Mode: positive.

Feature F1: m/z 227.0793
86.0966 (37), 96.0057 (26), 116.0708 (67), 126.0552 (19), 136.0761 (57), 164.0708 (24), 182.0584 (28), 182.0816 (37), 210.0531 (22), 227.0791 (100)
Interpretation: [M+Na]+ of C11H12N2O2; a weak lead is Tryptophan, NC(Cc1c[nH]c2ccccc12)C(=O)O or something close to it. This scan alone may not settle the call. (p = 0.65). Elutes at 1.1 min.
Structure candidates for C11H12N2O2 [M+Na]+, most likely first: Tryptophan, NC(Cc1c[nH]c2ccccc12)C(=O)O (36%); something else (64%)
Peak formulas, by exact mass: 96.0057 C2H3NNaO2+ (C9H9N lost); 116.0708 C5H10NO2+ (C6H2NNa lost); 126.0552 C6H8NO2+ (C5H4NNa lost); 136.0761 C8H10NO+ (C3H2NNaO lost); 164.0708 C9H10NO2+ (C2H2NNa lost); 182.0584 C10H9NNaO+ (CH3NO lost); 182.0816 C10H11N2Na+•; 210.0531 C11H9NNaO2+ (NH3 lost); 227.0791 C11H12N2NaO2+ precursor

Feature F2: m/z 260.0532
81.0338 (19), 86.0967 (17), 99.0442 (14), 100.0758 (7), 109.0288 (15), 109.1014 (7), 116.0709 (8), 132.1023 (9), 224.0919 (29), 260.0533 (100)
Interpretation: Ion formula C11H11NNaO5+; adduct and structure open. This ion alone may not settle the call. Elutes at 1.1 min.

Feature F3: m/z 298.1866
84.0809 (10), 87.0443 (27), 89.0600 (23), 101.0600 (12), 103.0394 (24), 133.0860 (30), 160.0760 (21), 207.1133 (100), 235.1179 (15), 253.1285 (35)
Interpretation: Ion formula C12H28NO7+; adduct and structure open. This scan alone may not settle the call. (p = 0.95). Elutes at 1.1 min.
Peak formulas, by exact mass: 87.0443 C4H7O2+; 89.0600 C4H9O2+; 101.0600 C5H9O2+ (C7H19NO5 lost); 103.0394 C4H7O3+ (C8H21NO4 lost); 133.0860 C6H13O3+ (C6H15NO4 lost); 160.0760 C10H10NO+ (C2H18O6 lost); 235.1179 C10H19O6+ (C2H9NO lost); 253.1285 C10H21O7+ (C2H7N lost)

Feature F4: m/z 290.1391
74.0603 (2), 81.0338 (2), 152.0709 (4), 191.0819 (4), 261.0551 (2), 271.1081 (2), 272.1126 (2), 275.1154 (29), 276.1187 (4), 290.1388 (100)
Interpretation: Likely formula C16H19NO4 ([M+H]+, ion C16H20NO4+). (p = 0.71). Elutes at 1.1 min.
Peak formulas, by exact mass: 74.0603 C3H8NO+; 81.0338 C5H5O+; 152.0709 C8H10NO2+ (C8H10O2 lost); 275.1154 C15H17NO4+•; 290.1388 C16H20NO4+ precursor

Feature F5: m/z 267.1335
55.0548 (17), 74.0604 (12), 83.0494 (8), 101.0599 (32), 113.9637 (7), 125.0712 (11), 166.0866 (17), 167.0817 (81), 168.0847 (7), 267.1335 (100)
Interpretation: Tentative composition C13H19N2O4+. (p = 0.69). Elutes at 1.2 min.
Peak formulas, by exact mass: 55.0548 C4H7+; 74.0604 C3H8NO+ (C10H11NO3 lost); 83.0494 C5H7O+ (C8H12N2O3 lost); 101.0599 C5H9O2+ (C8H10N2O2 lost); 125.0712 C6H9N2O+ (C7H10O3 lost); 166.0866 C9H12NO2+ (C4H7NO2 lost); 167.0817 C8H11N2O2+ (C5H8O2 lost); 267.1335 C13H19N2O4+ precursor

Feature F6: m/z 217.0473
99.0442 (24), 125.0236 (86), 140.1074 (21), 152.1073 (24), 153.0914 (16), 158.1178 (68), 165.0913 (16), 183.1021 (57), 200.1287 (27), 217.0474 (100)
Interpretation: Tentative composition C10H10NaO4+. Some main peaks are unassigned, so the spectrum may be mixed. Elutes at 1.2 min.

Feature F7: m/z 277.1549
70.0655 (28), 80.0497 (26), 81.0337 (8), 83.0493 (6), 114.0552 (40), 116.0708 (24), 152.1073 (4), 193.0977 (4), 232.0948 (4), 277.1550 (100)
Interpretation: Tentatively O=C(O)C1CCCN1C(=O)CCCC[n+]1ccccc1 (C15H21N2O3, [M]+). Likely class: Carboxylic acids and derivatives. (p = 0.69). Elutes at 1.2 min.
Structure candidates for C15H21N2O3 [M]+, most likely first: O=C(O)C1CCCN1C(=O)CCCC[n+]1ccccc1 (69%); something else (31%)
Peak formulas, by exact mass: 70.0655 C4H8N+; 80.0497 C5H6N+ (C10H15NO3 lost); 81.0337 C5H5O+ (C10H16N2O2 lost); 83.0493 C5H7O+ (C10H14N2O2 lost); 114.0552 C5H8NO2+ (C10H13NO lost); 116.0708 C5H10NO2+ (C10H11NO lost); 152.1073 C9H14NO+ (C6H7NO2 lost); 193.0977 C10H13N2O2+ (C5H8O lost); 277.1550 C15H21N2O3+ precursor

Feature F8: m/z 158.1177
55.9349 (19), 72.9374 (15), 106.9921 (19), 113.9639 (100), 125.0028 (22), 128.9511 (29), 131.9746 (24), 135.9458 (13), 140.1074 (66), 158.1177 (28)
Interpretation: Ion formula C8H16NO2+; adduct and structure open. Some main peaks are unassigned, so the spectrum may be mixed. Elutes at 1.2 min.

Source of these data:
Species: Homo sapiens
Mass spectrometer: Q Exactive
Study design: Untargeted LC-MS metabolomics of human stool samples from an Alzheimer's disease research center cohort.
Sample: material: stool
Title: U19 Stanford ADRC Samples
Keywords: metabolomics, stool samples
MassIVE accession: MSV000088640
